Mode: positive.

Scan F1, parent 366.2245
60.0448:19 [C2H6NO+] 69.0701:5 [C5H9+] 70.0653:100 [C4H8N+] 71.0688:3 72.0810:13 [C4H10N+] 84.0445:5 [C4H6NO+] 84.0808:14 [C5H10N+] 86.0964:67 [C5H12N+] 87.0553:4 87.0997:4 98.0601:3 110.0711:8 116.0706:4 120.0806:14 [C8H10N+] 126.0547:3 127.0321:7 128.1069:6 [C7H14NO+] 129.1020:13 143.1180:4 152.0566:7 156.0768:3 173.1283:26 183.1488:3 199.1797:3 202.0642:4 229.1551:9 [C14H22NaO+]
ID: Ion formula probably C18H33NNaO5+. This ion alone may not settle the call. It comes off at 168 s.

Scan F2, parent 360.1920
56.0498:2 69.0700:5 [C5H9+] 70.0653:89 [C4H8N+] 71.0686:2 72.0810:10 [C4H10N+] 84.0443:5 [C4H6NO+] 84.0808:12 [C5H10N+] 86.0964:100 [C5H12N+] 88.0391:4 [C3H6NO2+] 95.0601:2 98.0598:2 99.0802:2 110.0709:5 [C5H8N3+] 116.0705:11 [C5H10NO2+] 120.0806:28 [C8H10N+] 127.0322:4 129.1020:10 [C6H13N2O+] 132.1016:8 [C6H14NO2+] 136.0616:2 141.1020:4 152.0567:3 156.1018:5 [C8H14NO2+] 175.1190:2 183.1126:10 [C9H15N2O2+] 183.1487:4 201.1230:43 [C9H17N2O3+] 213.1230:26 [C10H17N2O3+] 217.1335:19 [C13H17N2O+] 229.1180:14 [C10H17N2O4+] 245.1284:10 [C14H17N2O2+] 247.1279:7 360.1879:4 [precursor]
ID: [M+H]+ of C19H25N3O4; probably Phe-Pro-Pro, NC(Cc1ccccc1)C(=O)N1CCCC1C(=O)N1CCCC1C(=O)O or a near isomer. Class: Polypeptides. It comes off at 162 s.
Ranked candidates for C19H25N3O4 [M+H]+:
Phe-Pro-Pro, NC(Cc1ccccc1)C(=O)N1CCCC1C(=O)N1CCCC1C(=O)O 0.71
other 0.29

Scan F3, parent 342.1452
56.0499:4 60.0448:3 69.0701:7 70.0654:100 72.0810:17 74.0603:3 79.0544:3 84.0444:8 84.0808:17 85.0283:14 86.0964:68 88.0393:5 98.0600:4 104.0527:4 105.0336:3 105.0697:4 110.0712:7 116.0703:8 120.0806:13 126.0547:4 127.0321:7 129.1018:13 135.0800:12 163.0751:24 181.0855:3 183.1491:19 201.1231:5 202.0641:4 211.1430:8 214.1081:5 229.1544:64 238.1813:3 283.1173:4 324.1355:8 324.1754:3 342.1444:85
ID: Fragments with one fitting formula: 135.0800 C9H11O+, 129.1018 C6H13N2O+, 120.0806 C8H10N+, 116.0703 C5H10NO2+, 110.0712 C5H8N3+, 86.0964 C5H12N+, 85.0283 C4H5O2+, 84.0808 C5H10N+, 84.0444 C4H6NO+, 72.0810 C4H10N+, 70.0654 C4H8N+, 69.0701 C5H9+. Often a marker: 86.0964 (leucine or isoleucine immonium), 84.0808 (lysine or pipecolate immonium), 70.0654 (proline immonium); isomers are possible. Candidate ion formulas, none certain: C13H25N3NaO4S+ (97% of fragment height). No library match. It comes off at 164 s.

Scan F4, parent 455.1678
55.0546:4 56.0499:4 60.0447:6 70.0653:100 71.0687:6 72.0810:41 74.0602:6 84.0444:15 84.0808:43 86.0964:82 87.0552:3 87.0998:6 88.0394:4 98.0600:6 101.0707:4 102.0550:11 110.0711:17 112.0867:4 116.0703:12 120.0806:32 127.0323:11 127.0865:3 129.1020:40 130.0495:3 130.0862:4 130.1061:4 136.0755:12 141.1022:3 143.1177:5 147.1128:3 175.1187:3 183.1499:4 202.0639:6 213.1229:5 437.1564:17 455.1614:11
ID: Precursor loses H2O to 437.1564. Fragments with one fitting formula: 143.1177 C7H15N2O+, 136.0755 C8H10NO+, 129.1020 C6H13N2O+, 120.0806 C8H10N+, 116.0703 C5H10NO2+, 110.0711 C5H8N3+, 102.0550 C4H8NO2+, 98.0600 C5H8NO+, 86.0964 C5H12N+, 84.0808 C5H10N+, 84.0444 C4H6NO+, 74.0602 C3H8NO+, 72.0810 C4H10N+, 70.0653 C4H8N+, 60.0447 C2H6NO+. Often a marker: 120.0806 (phenylalanine immonium), 110.0711 (histidine immonium), 86.0964 (leucine or isoleucine immonium); isomers are possible. Candidate ion formulas, none certain: C21H23N6O6+ (88% of fragment height). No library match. It comes off at 161 s.

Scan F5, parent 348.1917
55.0547:4 [C4H7+] 56.0501:4 [C3H6N+] 60.0448:18 [C2H6NO+] 69.0702:9 [C5H9+] 70.0654:62 [C4H8N+] 72.0810:24 [C4H10N+] 74.0603:4 [C3H8NO+] 84.0443:9 [C4H6NO+] 84.0808:17 [C5H10N+] 86.0964:70 [C5H12N+] 87.0999:5 95.0604:5 [C5H7N2+] 102.0548:4 [C4H8NO2+] 105.0697:4 [C8H9+] 110.0713:19 [C5H8N3+] 112.0870:4 [C5H10N3+] 116.0708:6 [C5H10NO2+] 120.0806:16 [C8H10N+] 127.0320:14 129.1021:16 [C6H13N2O+] 136.0611:9 [C4H10NO4+] 152.0563:10 184.0743:4 201.1237:6 [C9H17N2O3+] 202.0644:7 [C15H8N+] 229.1185:6 [C10H17N2O4+] 233.1156:4 250.1208:4 251.1268:6 [C14H19O4+ (C4H7N3 lost)] 279.1208:13 [C13H17N3O4+•] 294.2438:7 312.2528:42 330.1376:4 330.1819:19 [C18H24N3O3+ (H2O lost)] 330.2635:63 348.1918:100 [precursor]
ID: Ion formula probably C18H26N3O4+. It comes off at 163 s.

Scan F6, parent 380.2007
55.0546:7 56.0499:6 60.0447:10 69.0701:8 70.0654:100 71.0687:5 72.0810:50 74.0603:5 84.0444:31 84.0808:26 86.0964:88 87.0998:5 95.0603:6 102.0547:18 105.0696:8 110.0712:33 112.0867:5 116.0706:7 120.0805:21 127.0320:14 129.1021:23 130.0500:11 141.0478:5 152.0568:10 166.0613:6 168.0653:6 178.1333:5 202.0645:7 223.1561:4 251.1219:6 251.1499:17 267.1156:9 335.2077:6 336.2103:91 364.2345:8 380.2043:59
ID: Precursor loses CO2 to 336.2103. Fragments with one fitting formula: 168.0653 C8H10NO3+, 130.0500 C5H8NO3+, 129.1021 C6H13N2O+, 120.0805 C8H10N+, 116.0706 C5H10NO2+, 112.0867 C5H10N3+, 110.0712 C5H8N3+, 105.0696 C8H9+, 102.0547 C4H8NO2+, 95.0603 C5H7N2+, 86.0964 C5H12N+, 84.0808 C5H10N+, 84.0444 C4H6NO+, 72.0810 C4H10N+, 70.0654 C4H8N+, 69.0701 C5H9+, 60.0447 C2H6NO+, 56.0499 C3H6N+, 55.0546 C4H7+. Often a marker: 120.0805 (phenylalanine immonium), 110.0712 (histidine immonium), 86.0964 (leucine or isoleucine immonium); isomers are possible. Formula: undetermined. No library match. It comes off at 163 s.

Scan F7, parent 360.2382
55.0546:6 [C4H7+] 57.0703:9 [C4H9+] 60.0811:17 [C3H10N+] 69.0701:27 [C5H9+] 70.0653:7 [C4H8N+] 71.0494:6 [C4H7O+] 73.0650:2 [C4H9O+] 81.0699:3 [C6H9+] 83.0491:5 [C5H7O+] 84.0807:2 [C5H10N+] 85.0284:13 [C4H5O2+] 85.0648:10 [C5H9O+] 86.0964:7 [C5H12N+] 93.0697:3 [C7H9+] 95.0854:4 [C7H11+] 97.0647:10 [C6H9O+] 97.1010:3 [C7H13+] 99.0803:6 [C6H11O+] 101.0596:38 [C5H9O2+] 109.1011:2 [C8H13+] 111.1167:24 [C8H15+] 120.0806:3 [C8H10N+] 121.1010:12 [C9H13+] 125.0595:3 [C7H9O2+] 139.1115:20 [C9H15O+] 143.0701:2 [C7H11O3+] 144.1017:6 [C7H14NO2+] 145.0494:2 [C6H9O4+] 157.1221:18 [C9H17O2+] 181.1220:3 [C11H17O2+] 199.1326:2 [C11H19O3+] 201.1230:2 213.1233:2 227.0910:9 283.1535:11 [C15H23O5+ (C3H11NO lost)] 360.2376:100 [precursor]
ID: Ion formula probably C18H34NO6+. This ion alone may not settle the call. It comes off at 165 s.

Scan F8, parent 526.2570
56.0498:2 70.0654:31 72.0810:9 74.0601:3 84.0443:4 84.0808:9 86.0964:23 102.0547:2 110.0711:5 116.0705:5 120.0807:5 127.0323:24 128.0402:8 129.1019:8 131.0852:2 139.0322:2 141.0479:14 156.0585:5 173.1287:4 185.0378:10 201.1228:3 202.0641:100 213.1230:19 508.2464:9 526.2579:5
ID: Candidate ion formulas, none certain: C25H40N3O7S+ (100% of fragment height). If right, neutral C25H39N3O7S, [M+H]+. If C25H40N3O7S+: peaks explained: 508.2464 C25H38N3O6S+, 213.1230 C10H17N2O3+, 156.0585 C6H10N3S+, 141.0479 C6H9N2S+, 129.1019 C6H13N2O+, 127.0323 C5H7N2S+, 120.0807 C8H10N+, 116.0705 C5H10NO2+, 110.0711 C5H8N3+, 86.0964 C5H12N+, 84.0808 C5H10N+, 84.0443 C4H6NO+, 72.0810 C4H10N+, 70.0654 C4H8N+. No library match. It comes off at 169 s.

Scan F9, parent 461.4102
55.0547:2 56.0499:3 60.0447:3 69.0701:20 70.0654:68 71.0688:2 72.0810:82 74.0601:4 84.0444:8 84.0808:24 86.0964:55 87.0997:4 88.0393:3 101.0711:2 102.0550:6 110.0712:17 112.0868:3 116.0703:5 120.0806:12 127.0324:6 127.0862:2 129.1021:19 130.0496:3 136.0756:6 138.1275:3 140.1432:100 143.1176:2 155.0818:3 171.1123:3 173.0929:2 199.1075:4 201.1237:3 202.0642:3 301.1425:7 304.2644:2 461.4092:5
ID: Candidate ion formulas, none certain: C29H53N2O2+ (83% of fragment height). If right, neutral C29H52N2O2, [M+H]+. If C29H53N2O2+: fragments: 140.1432 C9H18N+, 136.0756 C8H10NO+, 129.1021 C6H13N2O+, 120.0806 C8H10N+, 116.0703 C5H10NO2+, 102.0550 C4H8NO2+, 86.0964 C5H12N+, 84.0808 C5H10N+, 84.0444 C4H6NO+, 72.0810 C4H10N+, 70.0654 C4H8N+, 69.0701 C5H9+. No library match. It comes off at 165 s.

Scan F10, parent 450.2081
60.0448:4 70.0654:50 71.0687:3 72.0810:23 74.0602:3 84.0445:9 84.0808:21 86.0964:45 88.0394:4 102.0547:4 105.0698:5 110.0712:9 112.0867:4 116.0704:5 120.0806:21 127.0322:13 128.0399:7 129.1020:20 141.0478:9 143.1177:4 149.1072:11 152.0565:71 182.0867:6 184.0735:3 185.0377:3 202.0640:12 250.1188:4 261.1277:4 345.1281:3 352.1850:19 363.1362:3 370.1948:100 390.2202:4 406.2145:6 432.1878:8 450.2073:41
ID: Fragments with one fitting formula: 149.1072 C9H13N2+, 129.1020 C6H13N2O+, 120.0806 C8H10N+, 116.0704 C5H10NO2+, 110.0712 C5H8N3+, 86.0964 C5H12N+, 84.0808 C5H10N+, 84.0445 C4H6NO+, 72.0810 C4H10N+, 70.0654 C4H8N+. Often a marker: 120.0806 (phenylalanine immonium), 84.0808 (lysine or pipecolate immonium), 70.0654 (proline immonium); isomers are possible. Formula: undetermined. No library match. It comes off at 170 s.

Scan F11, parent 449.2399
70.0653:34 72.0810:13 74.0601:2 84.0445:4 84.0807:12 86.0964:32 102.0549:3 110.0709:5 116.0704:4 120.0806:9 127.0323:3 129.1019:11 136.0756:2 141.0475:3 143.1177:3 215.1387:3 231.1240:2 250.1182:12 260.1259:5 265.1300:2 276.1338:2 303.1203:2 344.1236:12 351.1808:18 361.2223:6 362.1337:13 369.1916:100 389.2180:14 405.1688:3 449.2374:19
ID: Precursor loses C2H4O2 to 389.2180. Fragments with one fitting formula: 129.1019 C6H13N2O+, 120.0806 C8H10N+, 86.0964 C5H12N+, 84.0807 C5H10N+, 72.0810 C4H10N+, 70.0653 C4H8N+. Often a marker: 86.0964 (leucine or isoleucine immonium), 70.0653 (proline immonium); isomers are possible. Candidate ion formulas, none certain: C22H33N4O6+ (90% of fragment height). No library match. It comes off at 169 s.

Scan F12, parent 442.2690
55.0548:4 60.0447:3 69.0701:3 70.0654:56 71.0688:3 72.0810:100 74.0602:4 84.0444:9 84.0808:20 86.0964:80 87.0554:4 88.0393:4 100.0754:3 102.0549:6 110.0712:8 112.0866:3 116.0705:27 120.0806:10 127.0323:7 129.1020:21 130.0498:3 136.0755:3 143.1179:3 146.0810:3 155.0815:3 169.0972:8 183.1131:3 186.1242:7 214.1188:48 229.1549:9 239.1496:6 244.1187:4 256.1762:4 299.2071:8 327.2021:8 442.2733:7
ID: Fragments with one fitting formula: 169.0972 C8H13N2O2+, 129.1020 C6H13N2O+, 120.0806 C8H10N+, 116.0705 C5H10NO2+, 110.0712 C5H8N3+, 102.0549 C4H8NO2+, 86.0964 C5H12N+, 84.0808 C5H10N+, 84.0444 C4H6NO+, 72.0810 C4H10N+, 70.0654 C4H8N+. Often a marker: 86.0964 (leucine or isoleucine immonium), 84.0808 (lysine or pipecolate immonium), 70.0654 (proline immonium); isomers are possible. Candidate ion formulas, none certain: C25H36N3O4+ (85% of fragment height). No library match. It comes off at 162 s.

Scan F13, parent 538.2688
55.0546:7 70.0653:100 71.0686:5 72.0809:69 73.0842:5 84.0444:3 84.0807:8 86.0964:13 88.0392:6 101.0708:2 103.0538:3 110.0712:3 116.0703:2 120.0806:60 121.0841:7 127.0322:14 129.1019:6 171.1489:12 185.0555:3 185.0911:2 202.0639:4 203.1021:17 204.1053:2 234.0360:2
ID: Fragments with one fitting formula: 171.1489 C9H19N2O+, 129.1019 C6H13N2O+, 120.0806 C8H10N+, 88.0392 C3H6NO2+, 86.0964 C5H12N+, 84.0807 C5H10N+, 72.0809 C4H10N+, 70.0653 C4H8N+, 55.0546 C4H7+. Often a marker: 120.0806 (phenylalanine immonium), 70.0653 (proline immonium); isomers are possible. Candidate ion formulas, none certain: C33H36N3O4+ (85% of fragment height). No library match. It comes off at 168 s.

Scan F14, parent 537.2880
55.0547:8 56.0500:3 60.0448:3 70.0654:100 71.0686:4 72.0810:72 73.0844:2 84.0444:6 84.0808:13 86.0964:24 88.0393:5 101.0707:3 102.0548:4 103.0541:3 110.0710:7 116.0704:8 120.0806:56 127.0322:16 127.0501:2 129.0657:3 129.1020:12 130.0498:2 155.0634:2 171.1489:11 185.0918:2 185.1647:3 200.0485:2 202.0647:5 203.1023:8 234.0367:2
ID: Fragments with one fitting formula: 171.1489 C9H19N2O+, 129.1020 C6H13N2O+, 120.0806 C8H10N+, 116.0704 C5H10NO2+, 110.0710 C5H8N3+, 86.0964 C5H12N+, 84.0808 C5H10N+, 84.0444 C4H6NO+, 72.0810 C4H10N+, 70.0654 C4H8N+, 55.0547 C4H7+. Often a marker: 120.0806 (phenylalanine immonium), 86.0964 (leucine or isoleucine immonium), 70.0654 (proline immonium); isomers are possible. Formula: undetermined. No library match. It comes off at 170 s.

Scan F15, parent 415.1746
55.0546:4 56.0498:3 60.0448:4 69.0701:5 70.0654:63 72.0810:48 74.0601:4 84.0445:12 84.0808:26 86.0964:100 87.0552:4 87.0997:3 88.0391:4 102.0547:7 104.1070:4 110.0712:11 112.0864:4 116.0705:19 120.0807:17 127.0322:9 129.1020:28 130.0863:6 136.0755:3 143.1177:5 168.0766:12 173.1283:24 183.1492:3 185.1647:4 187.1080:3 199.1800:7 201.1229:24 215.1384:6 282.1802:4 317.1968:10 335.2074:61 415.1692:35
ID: Precursor loses HPO3 to 335.2074, H3PO4 to 317.1968. Fragments with one fitting formula: 173.1283 C8H17N2O2+, 168.0766 C7H10N3O2+, 143.1177 C7H15N2O+, 130.0863 C6H12NO2+, 129.1020 C6H13N2O+, 120.0807 C8H10N+, 116.0705 C5H10NO2+, 110.0712 C5H8N3+, 102.0547 C4H8NO2+, 86.0964 C5H12N+, 84.0808 C5H10N+, 84.0445 C4H6NO+, 72.0810 C4H10N+, 70.0654 C4H8N+, 69.0701 C5H9+. Often a marker: 120.0807 (phenylalanine immonium), 84.0808 (lysine or pipecolate immonium), 70.0654 (proline immonium); isomers are possible. Formula: undetermined. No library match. It comes off at 165 s.

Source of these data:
Source given for the study: environmental samples
Mass spectrometer: Q Exactive
Study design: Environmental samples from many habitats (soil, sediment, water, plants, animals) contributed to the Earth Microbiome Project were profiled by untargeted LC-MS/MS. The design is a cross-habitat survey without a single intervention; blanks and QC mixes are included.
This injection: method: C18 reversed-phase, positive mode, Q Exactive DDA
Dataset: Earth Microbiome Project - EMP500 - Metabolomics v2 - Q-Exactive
